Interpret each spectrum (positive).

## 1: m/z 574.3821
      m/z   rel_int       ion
  574.381      1318 precursor
  517.303       557
  516.309      2741
  515.308      9999 C25H49NaO7P+ (loss of C3H9N)
  515.193       559
  370.338       978
  369.335      1601 C23H45O3+
  184.072      2263
  146.980      2170
  104.107      3130 C5H14NO+
Which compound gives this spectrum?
C28H58NNaO7P+; most likely C28H58NO7P as [M+Na]+. No structure assigned. (p = 0.93). RT 418 s.

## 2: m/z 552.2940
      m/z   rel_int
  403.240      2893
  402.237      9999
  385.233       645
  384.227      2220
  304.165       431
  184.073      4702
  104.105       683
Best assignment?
Low-mass fragments fit 104.105 C5H14NO+. Candidate ion formulas, none certain: C27H47NNaO7S+ 0.13. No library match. RT 251 s.

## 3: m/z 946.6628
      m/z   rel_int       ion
  600.302       568 C29H46NO12+
  558.319       740
  538.354       776
  535.324       561 C30H47O8+
  534.316      1125
  520.334      1482
  519.331      1293 C30H47O7+
  518.321      3977 C33H44NO4+
  487.302      1896
  483.354      1251
  482.345      4582
  466.321       719
  465.317      1076
  447.307      1411
  431.300       617 C23H43O7+
  430.300      2981
  429.299      9999 C27H41O4+
  412.293      1865
  411.288      6464 C27H39O3+
  393.285       912 C20H41O7+
  184.073      2113
  104.107      1642 C5H14NO+
Identity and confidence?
Ion formula probably C54H92NO12+. Another ion of the same compound would help confirm this. (p = 0.77). RT 300 s.

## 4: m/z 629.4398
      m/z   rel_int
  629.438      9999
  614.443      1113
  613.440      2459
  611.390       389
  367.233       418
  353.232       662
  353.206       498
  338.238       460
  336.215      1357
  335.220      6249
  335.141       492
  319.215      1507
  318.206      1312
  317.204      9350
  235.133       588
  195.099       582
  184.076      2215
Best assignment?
C36H62NaO7+; most likely C36H62O7 as [M+Na]+. No structure assigned. RT 443 s.

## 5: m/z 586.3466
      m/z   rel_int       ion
  586.346      1131 precursor
  584.291       914
  529.285      1889 C25H47NaO8P+ (loss of C3H7N)
  528.276      3332
  527.270      9999 C25H45NaO8P+ (loss of C3H9N)
  527.176       815
  526.258       726
  525.260      2968
  405.271       608
  404.287       565
  403.284      2939
  403.250      1197
  402.273      1188
  401.259      2837
  283.274       589
  282.278      2112 C18H36NO+
  269.122       745
  262.072       556
  207.183      1103
  184.072      3530
  146.982      4411 C2H5NaO4P+
  104.106      5039 C5H14NO+
What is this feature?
Probably PC 20:1, C28H54NO8P, as [M+Na]+. (p = 0.76). RT 323 s.

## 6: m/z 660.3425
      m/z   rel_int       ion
  481.278       669
  480.280      1950
  464.263      1177
  463.272      2822
  462.266      9999
  355.266       610 C21H39O2S+
  338.251       483
  337.250      1930 C24H33O+
  319.238       407 C24H31+
  241.194       431 C18H25+
  227.183       485 C14H27S+
  213.164       540 C16H21+
  208.064      1039 C7H14NO4S+
  184.074      1063
  126.021       571 C2H8NO3S+
Identity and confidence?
Ion formula probably C32H54NO11S+. (p = 0.63). RT 259 s.

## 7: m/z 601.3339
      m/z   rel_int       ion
  342.306      2556
  341.302      9999 C21H41O3+
  155.010      1466 C3H8O5P+
   98.984       663  H4O4P+
Annotation?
Probably LPI 18:0, C27H53O12P, as [M+H]+. (p = 0.78). RT 398 s.

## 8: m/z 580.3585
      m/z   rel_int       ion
  580.366       530 precursor
  526.297      1097
  524.277       965
  185.076       685
  184.073      9999
  148.005      1516
  104.107      1776 C5H14NO+
Annotation?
Ion formula probably C28H55NO9P+. (p = 0.66). RT 294 s.

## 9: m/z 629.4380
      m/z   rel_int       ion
  629.438      9999 precursor
  627.441       557
  614.446       514
  613.438      2060
  353.222       507
  351.205       459
  336.224       868
  335.218      5991
  333.205       451
  321.239       588
  319.217       926
  318.210      1767
  317.206      9467 C18H30NaO3+
  235.126       485
  195.101       654 C11H15O3+
  184.065       905
Identity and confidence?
C36H62NaO7+; most likely C36H62O7 as [M+Na]+. No structure assigned. (p = 0.83). RT 444 s.

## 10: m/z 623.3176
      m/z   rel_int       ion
  623.320      6843 precursor
  558.010      3071
  541.004      1225
  540.005      8228
  477.991      4386
  475.995      1714
  461.263      3136 C21H43NaO7P+
  455.987      2511
  444.260      1407
  443.250      5003 C21H41NaO6P+
  415.971      1574
  413.975      1108
  393.973      2358
  342.306      1386
  341.302      8758 C21H41O3+
  283.018      9999
  265.007      3795
  214.143      1036
  203.050      1930
  195.004       989
  184.073      2171
  176.993      1401
What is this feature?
C27H53NaO12P+; most likely C27H53O12P as [M+Na]+. No structure assigned. A better scan would help confirm this. (p = 0.90). RT 399 s.

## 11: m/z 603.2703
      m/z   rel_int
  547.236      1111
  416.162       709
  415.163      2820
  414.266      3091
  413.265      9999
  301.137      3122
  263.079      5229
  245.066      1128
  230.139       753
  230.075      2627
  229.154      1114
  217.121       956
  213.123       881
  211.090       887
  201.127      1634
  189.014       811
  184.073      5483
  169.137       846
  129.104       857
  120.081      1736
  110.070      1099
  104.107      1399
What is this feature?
Low-mass fragments fit 104.107 C5H14NO+. Formula: undetermined. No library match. RT 208 s.

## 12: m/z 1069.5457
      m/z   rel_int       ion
 1051.541      3017 C52H88KN2O13S2+ (loss of H2O)
 1034.509      1955 C52H85KNO13S2+ (loss of H2O + NH3)
 1033.524      1760 C52H86KN2O12S2+ (loss of 2 H2O)
 1015.490      1806 C48H84KN2O14S2+ (loss of C4H6)
  962.484      1471 C49H81KNO11S2+
  961.483      2141
  555.336      2123
  555.253      1568
  554.347      6391
  554.251      7299
  550.316      1452
  539.290      2481
  538.281      9999
  536.330      3100
  520.267      2416
  518.216      1886
  500.210      6801
  498.286      3081
  480.276      3686
  463.268      1918
  462.263      6747
  184.074      2300
What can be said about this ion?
The ion is C52H90KN2O14S2+. Another ion of the same compound would help confirm this. (p = 0.93). RT 258 s.

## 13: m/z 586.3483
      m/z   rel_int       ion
  586.351       948 precursor
  530.333       988
  529.282       497
  528.279      3022
  527.273      9999 C25H45NaO8P+ (loss of C3H9N)
  527.132       413
  509.256       561
  465.230       760
  405.310       552
  404.285      1011 C19H44NNaO4P+
  403.273      2883
  403.222       491
  401.273       633
  401.239       433 C19H39NaO5P+
  255.212       517 C19H27+
  255.108       448
  253.190       583
  234.078       477
  184.070      1786
  164.990       517
  146.983      4204
  104.104      2551
What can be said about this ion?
Probably PC 20:1, C28H54NO8P, as [M+Na]+. A better scan would help confirm this. (p = 0.71). RT 318 s.

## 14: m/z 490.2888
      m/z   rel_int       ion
  490.287       994 precursor
  433.187       611
  432.214      2524 C18H36NNaO7P+ (loss of C4H10)
  431.214      9999 C19H37NaO7P+ (loss of C3H9N)
  387.190       843 C17H33NaO6P+
  286.248       644
  285.240      3093 C17H33O3+
  285.193       556
  251.180       527 C19H23+
  247.086       611
  185.082       683 C9H13O4+
  185.060       493 C12H9O2+
  184.073      5102
  169.076       476
  164.992       464 C2H7NaO5P+
  151.111       704 C10H15O+
  146.981      3750 C2H5NaO4P+
  119.086       438  C9H11+
  107.087       501
  105.093       434
  105.070       683   C8H9+
  104.106      4973 C5H14NO+
What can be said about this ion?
Tentatively the lipid LPC 14:0 (C22H46NO7P, [M+Na]+). (p = 0.66). RT 326 s.

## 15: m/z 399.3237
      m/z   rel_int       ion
  399.320      9999 precursor
  381.318      2568
  263.236      2293 C18H31O+
  245.226      2123 C18H29+
  189.127      1421 C13H17O+
  175.111      3364 C12H15O+
  163.147      1703 C12H19+
  163.113      2468
  161.134      2031
  161.095      4121 C11H13O+
  149.131      2651 C11H17+
  149.092      1599
  147.112      2406
  145.098      1346
  135.117      3921 C10H15+
  133.100      1400 C10H13+
  123.118      2646  C9H15+
  121.099      2231
  109.099      2829  C8H13+
  107.086      1820  C8H11+
  105.072      1741
   95.086      1886  C7H11+
What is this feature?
The ion is C27H43O2+. A better scan would help confirm this. (p = 0.96). RT 442 s.

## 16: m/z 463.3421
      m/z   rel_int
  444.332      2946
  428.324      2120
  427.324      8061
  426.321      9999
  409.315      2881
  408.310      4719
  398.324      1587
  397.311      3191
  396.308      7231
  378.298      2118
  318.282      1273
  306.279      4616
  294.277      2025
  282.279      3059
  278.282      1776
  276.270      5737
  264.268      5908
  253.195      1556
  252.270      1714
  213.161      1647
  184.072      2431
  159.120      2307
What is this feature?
The ion is C28H47O5+. A better scan would help confirm this. Some main peaks are unassigned, so the spectrum may be mixed. RT 312 s.

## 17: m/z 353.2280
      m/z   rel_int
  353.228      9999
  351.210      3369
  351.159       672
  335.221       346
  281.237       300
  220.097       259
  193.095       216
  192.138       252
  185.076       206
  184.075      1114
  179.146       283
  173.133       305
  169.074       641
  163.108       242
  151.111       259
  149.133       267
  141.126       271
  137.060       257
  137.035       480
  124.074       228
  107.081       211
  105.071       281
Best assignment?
Low-mass fragments fit 149.133 C11H17+. Candidate ion formulas, none certain: C15H33N2O7+ 0.12. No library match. RT 284 s.

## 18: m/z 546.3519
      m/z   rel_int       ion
  489.279       720
  488.287      3794
  487.279      9999 C23H45NaO7P+ (loss of C3H9N)
  486.257      1001
  485.265      3437
  462.267       659
  461.268       804
  444.260       861
  443.249       827 C21H41NaO6P+
  373.247       501
  342.299       613 C20H40NO3+
  341.304      4204 C21H41O3+
  341.254       917
  339.289      1863
  331.224       489
  267.126      1699
  250.159       484 C18H20N+
  184.069      3152
  146.981      3217 C2H5NaO4P+
  137.125       574
  104.108      5273 C5H14NO+
   95.082       788
Annotation?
Probably LPC 18:0, C26H54NO7P, as [M+Na]+. (p = 0.88). RT 421 s.

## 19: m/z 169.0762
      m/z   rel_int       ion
  169.077      9999 precursor
  167.057        91
  142.063       511 C10H8N+ (loss of HCN)
  140.053        90
  116.056       122
  115.053      1908 C9H7+ (loss of C2H2N2)
  115.004        95
  110.070        88
What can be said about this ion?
C11H9N2+; most likely C11H8N2 as [M+H]+. No structure assigned. Likely class: Indoles and derivatives. (p = 0.87). RT 192 s.
Ranked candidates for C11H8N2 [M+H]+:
- 6% Norharman, c1ccc2c(c1)[nH]c1cnccc12
- 5% Carboline, c1ccc2c(c1)[nH]c1ncccc12
- 89% something else

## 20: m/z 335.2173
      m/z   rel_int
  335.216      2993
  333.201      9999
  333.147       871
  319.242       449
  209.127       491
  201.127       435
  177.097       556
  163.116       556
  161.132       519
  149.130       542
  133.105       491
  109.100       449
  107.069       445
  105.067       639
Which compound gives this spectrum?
Candidate ion formulas, none certain: C15H31N2O6+ 0.10. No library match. RT 337 s.

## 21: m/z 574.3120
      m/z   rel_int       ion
  520.312      1149
  519.306       898
  518.293      2203
  517.248      1833 C23H43NaO9P+ (loss of C3H7N)
  516.240      2323
  515.236      9999 C23H41NaO9P+ (loss of C3H9N)
  502.287       854
  501.288      1079
  500.284      2934
  393.254      1244
  392.246       795
  391.246      4511
  375.267       917
  347.275       871 C19H39O5+
  319.241      1841
  252.185       792
  251.174      2134
  236.059       890
  184.075      2440
  146.980      1082 C2H5NaO4P+
  126.021      1614
  104.106      2178 C5H14NO+
Best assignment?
Ion formula probably C26H50NNaO9P+. A better scan would help confirm this. (p = 0.68). RT 273 s.

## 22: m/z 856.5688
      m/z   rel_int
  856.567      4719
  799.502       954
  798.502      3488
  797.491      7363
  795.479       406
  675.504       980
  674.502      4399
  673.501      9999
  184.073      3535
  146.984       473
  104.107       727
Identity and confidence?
Mass differences fit C3H9N to 797.491. Low-mass fragments fit 104.107 C5H14NO+. Formula: undetermined. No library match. RT 411 s.

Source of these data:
Source given for the study: animalia
Acquired on: maXis
Preparation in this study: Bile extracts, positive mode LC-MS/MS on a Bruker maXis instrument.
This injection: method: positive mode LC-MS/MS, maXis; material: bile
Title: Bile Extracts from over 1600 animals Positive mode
